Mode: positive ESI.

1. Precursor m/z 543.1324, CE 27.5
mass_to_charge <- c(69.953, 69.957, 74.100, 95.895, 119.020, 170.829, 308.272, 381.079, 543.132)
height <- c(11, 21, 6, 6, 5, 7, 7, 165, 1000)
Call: Tentative composition C21H28NaO15+.
Annotated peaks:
- 543.132 precursor
- 381.079 C15H18NaO10+

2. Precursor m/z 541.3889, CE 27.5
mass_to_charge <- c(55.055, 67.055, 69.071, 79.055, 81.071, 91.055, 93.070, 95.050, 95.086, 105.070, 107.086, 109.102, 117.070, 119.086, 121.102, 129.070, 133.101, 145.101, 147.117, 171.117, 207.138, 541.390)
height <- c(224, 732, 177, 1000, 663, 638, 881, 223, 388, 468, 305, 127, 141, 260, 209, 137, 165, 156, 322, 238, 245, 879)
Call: Tentative composition C34H53O5+.
Annotated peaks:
- 541.390 precursor
- 207.138 C13H19O2+
- 171.117 C13H15+
- 147.117 C11H15+
- 145.101 C11H13+
- 133.101 C10H13+
- 129.070 C10H9+
- 121.102 C9H13+
- 119.086 C9H11+
- 117.070 C9H9+
- 109.102 C8H13+
- 107.086 C8H11+
- 105.070 C8H9+
- 95.086 C7H11+
- 95.050 C6H7O+
- 93.070 C7H9+
- 91.055 C7H7+
- 81.071 C6H9+
- 79.055 C6H7+
- 69.071 C5H9+
- 67.055 C5H7+
- 55.055 C4H7+

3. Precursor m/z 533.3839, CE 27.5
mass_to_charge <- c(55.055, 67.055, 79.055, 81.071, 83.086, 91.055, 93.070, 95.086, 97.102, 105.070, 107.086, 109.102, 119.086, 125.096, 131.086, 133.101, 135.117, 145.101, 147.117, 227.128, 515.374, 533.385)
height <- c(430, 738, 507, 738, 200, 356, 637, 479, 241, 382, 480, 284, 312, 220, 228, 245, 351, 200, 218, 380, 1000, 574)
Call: Ion C32H53O6+, likely [M+H]+ of C32H52O6; structure open.
Annotated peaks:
- 533.385 precursor
- 515.374 C32H51O5+ (loss of H2O)
- 227.128 C12H19O4+
- 147.117 C11H15+
- 145.101 C11H13+
- 135.117 C10H15+
- 133.101 C10H13+
- 131.086 C10H11+
- 125.096 C8H13O+
- 119.086 C9H11+
- 109.102 C8H13+
- 107.086 C8H11+
- 105.070 C8H9+
- 97.102 C7H13+
- 95.086 C7H11+
- 93.070 C7H9+
- 91.055 C7H7+
- 83.086 C6H11+
- 81.071 C6H9+
- 79.055 C6H7+
- 67.055 C5H7+
- 55.055 C4H7+

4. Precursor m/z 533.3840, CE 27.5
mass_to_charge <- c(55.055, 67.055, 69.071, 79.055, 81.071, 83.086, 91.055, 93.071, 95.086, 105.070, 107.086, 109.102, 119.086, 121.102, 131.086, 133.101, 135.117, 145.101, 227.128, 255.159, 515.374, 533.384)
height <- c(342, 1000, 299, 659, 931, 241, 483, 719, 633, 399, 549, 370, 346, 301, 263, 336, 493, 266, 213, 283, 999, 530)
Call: Ion C32H53O6+, likely [M+H]+ of C32H52O6; structure open.
Annotated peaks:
- 533.384 precursor
- 515.374 C32H51O5+ (loss of H2O)
- 255.159 C14H23O4+
- 227.128 C12H19O4+
- 145.101 C11H13+
- 135.117 C10H15+
- 133.101 C10H13+
- 131.086 C10H11+
- 121.102 C9H13+
- 119.086 C9H11+
- 109.102 C8H13+
- 107.086 C8H11+
- 105.070 C8H9+
- 95.086 C7H11+
- 93.071 C7H9+
- 91.055 C7H7+
- 83.086 C6H11+
- 81.071 C6H9+
- 79.055 C6H7+
- 69.071 C5H9+
- 67.055 C5H7+
- 55.055 C4H7+

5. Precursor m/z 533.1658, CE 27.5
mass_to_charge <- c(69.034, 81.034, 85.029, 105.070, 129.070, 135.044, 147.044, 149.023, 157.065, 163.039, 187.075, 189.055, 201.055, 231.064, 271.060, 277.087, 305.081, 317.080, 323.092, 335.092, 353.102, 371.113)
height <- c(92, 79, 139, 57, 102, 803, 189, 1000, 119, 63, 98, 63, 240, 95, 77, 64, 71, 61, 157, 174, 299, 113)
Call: [M+H]+ of C26H28O12; a weak lead is OCC1OC(OC2OC(c3ccc4c(c3)OCO4)C3COC(c4ccc5c(c4)OCO5)C23)C(O)C(O)C1O or something close to it.
Annotated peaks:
- 371.113 C20H19O7+
- 353.102 C20H17O6+
- 335.092 C20H15O5+
- 323.092 C19H15O5+
- 305.081 C19H13O4+
- 277.087 C18H13O3+
- 271.060 C15H11O5+
- 201.055 C12H9O3+
- 189.055 C11H9O3+
- 187.075 C12H11O2+
- 163.039 C9H7O3+
- 157.065 C11H9O+
- 149.023 C8H5O3+
- 147.044 C9H7O2+
- 135.044 C8H7O2+
- 129.070 C10H9+
- 105.070 C8H9+
- 85.029 C4H5O2+
- 81.034 C5H5O+
- 69.034 C4H5O+
Possible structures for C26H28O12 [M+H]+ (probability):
- OCC1OC(OC2OC(c3ccc4c(c3)OCO4)C3COC(c4ccc5c(c4)OCO5)C23)C(O)C(O)C1O 0.24
- Sesaminol glucoside, OCC1OC(Oc2cc3c(cc2C2OCC4C(c5ccc6c(c5)OCO6)OCC24)OCO3)C(O)C(O)C1O 0.05
- other 0.71

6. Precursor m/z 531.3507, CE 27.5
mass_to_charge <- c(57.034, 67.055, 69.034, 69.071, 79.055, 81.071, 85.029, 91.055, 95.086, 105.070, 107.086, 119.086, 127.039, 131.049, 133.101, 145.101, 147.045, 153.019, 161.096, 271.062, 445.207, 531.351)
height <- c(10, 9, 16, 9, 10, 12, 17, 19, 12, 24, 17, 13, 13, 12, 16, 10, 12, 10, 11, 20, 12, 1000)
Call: Fragments with one fitting formula: 161.096 C11H13O+, 145.101 C11H13+, 133.101 C10H13+, 127.039 C6H7O3+, 119.086 C9H11+, 107.086 C8H11+, 105.070 C8H9+, 95.086 C7H11+, 79.055 C6H7+. Formula: undetermined. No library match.

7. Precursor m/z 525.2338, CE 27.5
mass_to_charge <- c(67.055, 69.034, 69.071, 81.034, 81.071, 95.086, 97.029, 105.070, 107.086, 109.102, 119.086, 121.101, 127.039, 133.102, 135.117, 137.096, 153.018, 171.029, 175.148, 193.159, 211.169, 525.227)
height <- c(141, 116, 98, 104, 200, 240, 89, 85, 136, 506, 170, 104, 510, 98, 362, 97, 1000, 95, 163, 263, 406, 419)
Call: Ion C26H37O11+, likely [M+H]+ of C26H36O11; structure open. Likely class: Fatty Acyls.
Annotated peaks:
- 211.169 C13H23O2+
- 193.159 C13H21O+
- 175.148 C13H19+
- 171.029 C7H7O5+
- 153.018 C7H5O4+
- 137.096 C9H13O+
- 135.117 C10H15+
- 133.102 C10H13+
- 127.039 C6H7O3+
- 121.101 C9H13+
- 119.086 C9H11+
- 109.102 C8H13+
- 107.086 C8H11+
- 105.070 C8H9+
- 97.029 C5H5O2+
- 95.086 C7H11+
- 81.071 C6H9+
- 81.034 C5H5O+
- 69.071 C5H9+
- 69.034 C4H5O+
- 67.055 C5H7+
Possible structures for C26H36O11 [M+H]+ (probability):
- CC1=CC(=O)CC(C)(C)C1CCC(C)OC1OC(COC(=O)c2cc(O)c(O)c(O)c2)C(O)C(O)C1O 0.30
- other 0.70

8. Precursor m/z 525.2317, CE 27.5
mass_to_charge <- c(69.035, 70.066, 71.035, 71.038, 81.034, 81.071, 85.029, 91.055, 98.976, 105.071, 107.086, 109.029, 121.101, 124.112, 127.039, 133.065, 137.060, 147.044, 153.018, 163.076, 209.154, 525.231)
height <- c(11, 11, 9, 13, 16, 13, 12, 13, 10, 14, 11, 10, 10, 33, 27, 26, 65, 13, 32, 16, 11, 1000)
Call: Fragments with one fitting formula: 153.018 C7H5O4+, 127.039 C6H7O3+, 124.112 C8H14N+, 109.029 C6H5O2+, 107.086 C8H11+, 85.029 C4H5O2+. Formula: undetermined. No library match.

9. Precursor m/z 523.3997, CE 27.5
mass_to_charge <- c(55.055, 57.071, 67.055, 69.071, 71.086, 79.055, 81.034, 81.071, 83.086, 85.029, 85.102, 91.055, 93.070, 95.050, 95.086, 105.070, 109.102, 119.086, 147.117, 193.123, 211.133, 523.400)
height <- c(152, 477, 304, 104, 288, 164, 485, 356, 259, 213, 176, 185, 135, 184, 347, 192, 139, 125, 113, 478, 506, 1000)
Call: Tentative composition C31H55O6+.
Annotated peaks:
- 523.400 precursor
- 211.133 C12H19O3+
- 193.123 C12H17O2+
- 147.117 C11H15+
- 119.086 C9H11+
- 109.102 C8H13+
- 105.070 C8H9+
- 95.086 C7H11+
- 95.050 C6H7O+
- 93.070 C7H9+
- 91.055 C7H7+
- 85.102 C6H13+
- 85.029 C4H5O2+
- 83.086 C6H11+
- 81.071 C6H9+
- 81.034 C5H5O+
- 79.055 C6H7+
- 71.086 C5H11+
- 69.071 C5H9+
- 67.055 C5H7+
- 57.071 C4H9+
- 55.055 C4H7+

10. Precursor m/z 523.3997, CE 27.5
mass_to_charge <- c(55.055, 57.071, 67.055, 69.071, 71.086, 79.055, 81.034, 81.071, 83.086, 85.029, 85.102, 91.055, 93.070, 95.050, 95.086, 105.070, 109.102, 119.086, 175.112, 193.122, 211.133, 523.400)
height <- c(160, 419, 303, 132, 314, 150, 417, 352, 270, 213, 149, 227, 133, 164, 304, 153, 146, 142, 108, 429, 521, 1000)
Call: Tentative composition C31H55O6+.
Annotated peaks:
- 523.400 precursor
- 211.133 C12H19O3+
- 193.122 C12H17O2+
- 175.112 C12H15O+
- 119.086 C9H11+
- 109.102 C8H13+
- 105.070 C8H9+
- 95.086 C7H11+
- 95.050 C6H7O+
- 93.070 C7H9+
- 91.055 C7H7+
- 85.102 C6H13+
- 85.029 C4H5O2+
- 83.086 C6H11+
- 81.071 C6H9+
- 81.034 C5H5O+
- 79.055 C6H7+
- 71.086 C5H11+
- 69.071 C5H9+
- 67.055 C5H7+
- 57.071 C4H9+
- 55.055 C4H7+

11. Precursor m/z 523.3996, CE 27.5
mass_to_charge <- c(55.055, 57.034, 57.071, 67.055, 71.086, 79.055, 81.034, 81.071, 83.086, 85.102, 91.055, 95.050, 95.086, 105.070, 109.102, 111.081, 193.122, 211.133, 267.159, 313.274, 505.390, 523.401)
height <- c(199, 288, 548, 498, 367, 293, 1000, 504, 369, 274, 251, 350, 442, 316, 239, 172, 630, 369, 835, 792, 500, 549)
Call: Ion C31H55O6+, likely [M+H]+ of C31H54O6; structure open.
Annotated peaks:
- 523.401 precursor
- 505.390 C31H53O5+ (loss of H2O)
- 313.274 C19H37O3+
- 267.159 C15H23O4+
- 211.133 C12H19O3+
- 193.122 C12H17O2+
- 111.081 C7H11O+
- 109.102 C8H13+
- 105.070 C8H9+
- 95.086 C7H11+
- 95.050 C6H7O+
- 91.055 C7H7+
- 85.102 C6H13+
- 83.086 C6H11+
- 81.071 C6H9+
- 81.034 C5H5O+
- 79.055 C6H7+
- 71.086 C5H11+
- 67.055 C5H7+
- 57.071 C4H9+
- 57.034 C3H5O+
- 55.055 C4H7+

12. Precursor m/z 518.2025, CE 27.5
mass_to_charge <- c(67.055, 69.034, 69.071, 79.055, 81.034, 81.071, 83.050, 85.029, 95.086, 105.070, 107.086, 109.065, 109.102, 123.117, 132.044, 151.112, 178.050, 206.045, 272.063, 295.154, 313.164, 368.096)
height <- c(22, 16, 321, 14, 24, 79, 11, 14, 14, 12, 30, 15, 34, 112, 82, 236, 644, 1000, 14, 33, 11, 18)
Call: Ion C26H32NO10+, likely [M+H]+ of C26H31NO10; structure open.
Annotated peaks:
- 206.045 C10H8NO4+
- 178.050 C9H8NO3+
- 151.112 C10H15O+
- 132.044 C8H6NO+
- 123.117 C9H15+
- 81.071 C6H9+
- 69.071 C5H9+

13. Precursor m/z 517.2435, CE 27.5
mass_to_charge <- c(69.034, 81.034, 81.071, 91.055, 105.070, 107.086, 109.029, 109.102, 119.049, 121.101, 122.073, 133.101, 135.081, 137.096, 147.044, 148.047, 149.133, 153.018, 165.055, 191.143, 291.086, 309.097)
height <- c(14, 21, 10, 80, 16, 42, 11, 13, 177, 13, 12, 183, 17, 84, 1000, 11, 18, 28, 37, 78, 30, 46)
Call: Ion C28H37O9+, likely [M+H]+ of C28H36O9; structure open.
Annotated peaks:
- 309.097 C15H17O7+
- 191.143 C13H19O+
- 147.044 C9H7O2+
- 137.096 C9H13O+
- 133.101 C10H13+
- 119.049 C8H7O+
- 107.086 C8H11+
- 91.055 C7H7+

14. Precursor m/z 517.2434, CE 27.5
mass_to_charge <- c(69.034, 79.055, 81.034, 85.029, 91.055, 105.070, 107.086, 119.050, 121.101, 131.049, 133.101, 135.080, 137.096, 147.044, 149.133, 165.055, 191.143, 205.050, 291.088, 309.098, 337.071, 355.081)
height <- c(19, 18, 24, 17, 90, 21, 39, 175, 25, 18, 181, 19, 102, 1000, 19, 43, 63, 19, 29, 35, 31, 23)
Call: Ion C28H37O9+, likely [M+H]+ of C28H36O9; structure open.
Annotated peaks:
- 191.143 C13H19O+
- 165.055 C9H9O3+
- 147.044 C9H7O2+
- 137.096 C9H13O+
- 133.101 C10H13+
- 119.050 C8H7O+
- 91.055 C7H7+

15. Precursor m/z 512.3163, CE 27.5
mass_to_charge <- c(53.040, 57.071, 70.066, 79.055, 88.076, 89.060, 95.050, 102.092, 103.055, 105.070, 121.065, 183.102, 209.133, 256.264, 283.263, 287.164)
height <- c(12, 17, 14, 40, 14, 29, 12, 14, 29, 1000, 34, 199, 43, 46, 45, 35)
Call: Tentative composition C34H42NO3+.
Annotated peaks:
- 209.133 C16H17+
- 183.102 C10H15O3+
- 105.070 C8H9+
- 79.055 C6H7+

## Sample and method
Source given for the study: Punica granatum
Acquired on: Q Exactive
Project: Reference metabolome of Punica granatum, several tissues, redundant spectra removed
